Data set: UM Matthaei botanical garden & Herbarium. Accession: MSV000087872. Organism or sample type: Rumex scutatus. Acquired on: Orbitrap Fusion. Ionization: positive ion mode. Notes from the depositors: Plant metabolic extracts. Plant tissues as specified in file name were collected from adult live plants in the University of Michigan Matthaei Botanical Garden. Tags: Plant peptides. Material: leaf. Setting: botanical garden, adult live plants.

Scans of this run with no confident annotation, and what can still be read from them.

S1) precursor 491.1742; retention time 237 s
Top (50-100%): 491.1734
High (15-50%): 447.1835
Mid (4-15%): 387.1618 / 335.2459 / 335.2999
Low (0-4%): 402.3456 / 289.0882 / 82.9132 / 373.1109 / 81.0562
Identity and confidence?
Best ion formula, uncertain: C19H32NaO13+.
Assigned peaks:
- 491.1734 = C19H32NaO13+ (precursor)
- 447.1835 = C18H32NaO11+ loss of CO2
- 387.1618 = C16H28NaO9+ loss of C3H4O4
- 373.1109 = C14H22NaO10+ loss of C5H10O3
- 289.0882 = C10H18NaO8+

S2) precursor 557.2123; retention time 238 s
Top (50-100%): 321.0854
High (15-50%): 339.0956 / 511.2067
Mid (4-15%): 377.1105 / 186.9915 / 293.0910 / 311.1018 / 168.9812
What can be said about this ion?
Best ion formula, uncertain: C28H33N2O10+. A better scan would help confirm this.
Assigned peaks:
- 511.2067 = C27H31N2O8+ loss of CH2O2
- 339.0956 = C15H17NO8+•
- 321.0854 = C15H15NO7+•
- 311.1018 = C17H15N2O4+
- 293.0910 = C17H13N2O3+

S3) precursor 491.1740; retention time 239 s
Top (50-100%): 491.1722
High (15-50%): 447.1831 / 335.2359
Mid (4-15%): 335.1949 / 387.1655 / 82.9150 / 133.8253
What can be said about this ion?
Best ion formula, uncertain: C19H32NaO13+.
Assigned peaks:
- 491.1722 = C19H32NaO13+ (precursor)
- 447.1831 = C18H32NaO11+ loss of CO2
- 387.1655 = C18H27O9+ loss of CH5NaO4

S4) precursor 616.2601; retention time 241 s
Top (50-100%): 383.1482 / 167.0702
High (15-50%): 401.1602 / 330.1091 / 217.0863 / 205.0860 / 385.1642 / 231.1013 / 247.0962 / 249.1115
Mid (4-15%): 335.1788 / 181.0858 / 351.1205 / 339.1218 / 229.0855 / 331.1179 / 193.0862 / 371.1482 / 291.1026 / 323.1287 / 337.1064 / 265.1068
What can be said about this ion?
C28H42NO14+; most likely C28H38O14 as [M+NH4]+. No structure assigned. Class: Lignan glycosides.
Assigned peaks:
- 337.1064 = C20H17O5+
- 335.1788 = C26H23+
- 331.1179 = C18H19O6+
- 330.1091 = C18H18O6+•
- 323.1287 = C20H19O4+
- 291.1026 = C19H15O3+
- 265.1068 = C14H17O5+
- 249.1115 = C14H17O4+
- 247.0962 = C14H15O4+
- 231.1013 = C14H15O3+
- 229.0855 = C14H13O3+
- 217.0863 = C13H13O3+
- 205.0860 = C12H13O3+
- 193.0862 = C11H13O3+
- 181.0858 = C10H13O3+
- 167.0702 = C9H11O3+

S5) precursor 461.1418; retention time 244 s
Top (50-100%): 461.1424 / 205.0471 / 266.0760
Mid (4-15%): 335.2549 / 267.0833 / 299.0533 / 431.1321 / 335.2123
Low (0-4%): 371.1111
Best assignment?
C21H26NaO10+; most likely C21H26O10 as [M+Na]+. No structure assigned.
Assigned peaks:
- 461.1424 = C21H26NaO10+ (precursor)
- 431.1321 = C20H24NaO9+ loss of CH2O
- 299.0533 = C14H12NaO6+ loss of C7H14O4
- 267.0833 = C11H16NaO6+ loss of C10H10O4
- 266.0760 = C11H15NaO6+•
- 205.0471 = C9H10NaO4+
Ranked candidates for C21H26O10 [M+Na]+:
- COc1cc(C(=O)C(CO)Oc2c(OC)cc(C(O)C(O)CO)cc2OC)ccc1O (in silico) 23%
- other 77%

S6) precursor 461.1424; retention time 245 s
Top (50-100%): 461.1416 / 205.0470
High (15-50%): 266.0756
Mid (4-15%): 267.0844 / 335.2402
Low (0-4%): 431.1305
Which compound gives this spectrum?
C21H26NaO10+; most likely C21H26O10 as [M+Na]+. No structure assigned.
Assigned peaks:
- 461.1416 = C21H26NaO10+ (precursor)
- 431.1305 = C20H24NaO9+ loss of CH2O
- 267.0844 = C11H16NaO6+ loss of C10H10O4
- 266.0756 = C11H15NaO6+•
- 205.0470 = C9H10NaO4+
Ranked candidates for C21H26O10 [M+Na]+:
- COc1cc(C(=O)C(CO)Oc2c(OC)cc(C(O)C(O)CO)cc2OC)ccc1O (in silico) 23%
- other 77%

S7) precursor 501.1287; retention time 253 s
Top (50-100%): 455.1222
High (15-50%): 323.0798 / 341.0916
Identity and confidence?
Ranked ion formulas (unconfirmed): C19H25N4O10S+ (92% of fragment height). Precursor loses CH2O2 to 455.1222.

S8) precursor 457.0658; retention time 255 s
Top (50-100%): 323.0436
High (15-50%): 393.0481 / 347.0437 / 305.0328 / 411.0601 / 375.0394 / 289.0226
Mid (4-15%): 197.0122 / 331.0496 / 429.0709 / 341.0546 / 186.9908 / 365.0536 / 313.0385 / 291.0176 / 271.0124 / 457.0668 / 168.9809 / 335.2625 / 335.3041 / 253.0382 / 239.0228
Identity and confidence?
Likely metal adduct ion.

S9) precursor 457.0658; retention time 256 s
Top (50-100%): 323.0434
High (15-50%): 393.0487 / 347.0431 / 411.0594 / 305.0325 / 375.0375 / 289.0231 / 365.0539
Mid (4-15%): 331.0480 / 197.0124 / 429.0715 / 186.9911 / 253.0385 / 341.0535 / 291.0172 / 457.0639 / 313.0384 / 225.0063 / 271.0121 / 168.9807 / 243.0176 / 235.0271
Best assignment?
Likely metal adduct ion.

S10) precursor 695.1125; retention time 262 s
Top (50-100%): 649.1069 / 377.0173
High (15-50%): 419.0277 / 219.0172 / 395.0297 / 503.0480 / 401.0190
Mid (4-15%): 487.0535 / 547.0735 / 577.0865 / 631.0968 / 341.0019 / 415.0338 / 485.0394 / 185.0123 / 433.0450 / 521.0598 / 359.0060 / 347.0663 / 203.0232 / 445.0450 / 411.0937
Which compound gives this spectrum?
Precursor loses CH2O2 to 649.1069, CH2O2 + H2O to 631.0968.

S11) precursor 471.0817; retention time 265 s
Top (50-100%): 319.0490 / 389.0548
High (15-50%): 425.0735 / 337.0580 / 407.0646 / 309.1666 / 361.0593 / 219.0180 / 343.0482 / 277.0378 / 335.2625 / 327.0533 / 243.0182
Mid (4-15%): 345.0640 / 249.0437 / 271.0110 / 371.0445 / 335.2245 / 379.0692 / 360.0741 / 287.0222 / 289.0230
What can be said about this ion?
Ranked ion formulas (unconfirmed): C16H23O14S+ (86% of fragment height). The first would be C16H22O14S as [M+H]+. If C16H23O14S+: main product ions: 425.0735 C15H21O12S+, 407.0646 C15H19O11S+, 389.0548 C15H17O10S+, 379.0692 C14H19O10S+, 361.0593 C14H17O9S+, 345.0640 C14H17O8S+, 343.0482 C14H15O8S+, 337.0580 C12H17O9S+, 327.0533 C14H15O7S+, 319.0490 C12H15O8S+, 289.0230 C7H13O10S+, 287.0222 C11H11O7S+, 277.0378 C10H13O7S+, 271.0110 C7H11O9S+, 249.0437 C9H13O6S+, 243.0182 C6H11O8S+, 219.0180 C4H11O8S+. Precursor loses CH2O2 + H2O to 407.0646.

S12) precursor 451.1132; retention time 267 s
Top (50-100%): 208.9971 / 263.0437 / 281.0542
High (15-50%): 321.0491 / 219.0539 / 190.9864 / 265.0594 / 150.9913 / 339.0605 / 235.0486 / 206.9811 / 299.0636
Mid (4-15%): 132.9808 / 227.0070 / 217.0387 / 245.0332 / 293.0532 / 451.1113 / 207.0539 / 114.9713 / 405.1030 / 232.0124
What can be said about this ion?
Ranked ion formulas (unconfirmed): C15H23N4O10S+ (94% of fragment height).

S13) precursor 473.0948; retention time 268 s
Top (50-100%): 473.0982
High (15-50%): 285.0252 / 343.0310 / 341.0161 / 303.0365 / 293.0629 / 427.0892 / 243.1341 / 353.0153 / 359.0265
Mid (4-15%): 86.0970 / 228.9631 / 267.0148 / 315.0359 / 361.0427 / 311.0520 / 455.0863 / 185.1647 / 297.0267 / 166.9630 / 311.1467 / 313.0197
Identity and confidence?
Ranked ion formulas (unconfirmed): C21H21N4O5S2+ (100% of fragment height); C19H22ClN2O10+ (93% of fragment height). Precursor loses H2O to 455.0863, CH2O2 to 427.0892. Small ions: 86.0970 C5H12N+.

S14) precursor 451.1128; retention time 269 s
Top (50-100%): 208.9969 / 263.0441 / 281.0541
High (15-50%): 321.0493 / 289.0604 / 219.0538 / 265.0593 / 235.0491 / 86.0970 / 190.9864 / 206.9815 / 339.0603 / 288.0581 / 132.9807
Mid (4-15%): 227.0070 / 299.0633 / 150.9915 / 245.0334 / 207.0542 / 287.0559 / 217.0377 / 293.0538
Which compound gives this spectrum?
Precursor loses C6H10O5 to 289.0604. Small ions: 86.0970 C5H12N+.

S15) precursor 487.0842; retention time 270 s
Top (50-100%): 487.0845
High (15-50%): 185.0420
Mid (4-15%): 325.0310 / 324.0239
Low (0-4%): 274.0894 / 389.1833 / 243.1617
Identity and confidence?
Tentatively Hyperoside, O=c1c(OC2OC(CO)C(O)C(O)C2O)c(-c2ccc(O)c(O)c2)oc2cc(O)cc(O)c12 or a related isomer (C21H20O12, [M+Na]+). Class: Flavonoids.
Assigned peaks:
- 487.0845 = C21H20NaO12+ (precursor)
- 325.0310 = C15H10NaO7+ loss of C6H10O5
- 324.0239 = C15H9NaO7+•
- 185.0420 = C6H10NaO5+
Ranked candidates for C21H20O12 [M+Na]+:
- Hyperoside, O=c1c(OC2OC(CO)C(O)C(O)C2O)c(-c2ccc(O)c(O)c2)oc2cc(O)cc(O)c12 64%
- Isoquercitroside, O=c1c(OC2OC(C(O)CO)C(O)C2O)c(-c2ccc(O)c(O)c2)oc2cc(O)cc(O)c12 8%
- other 28%
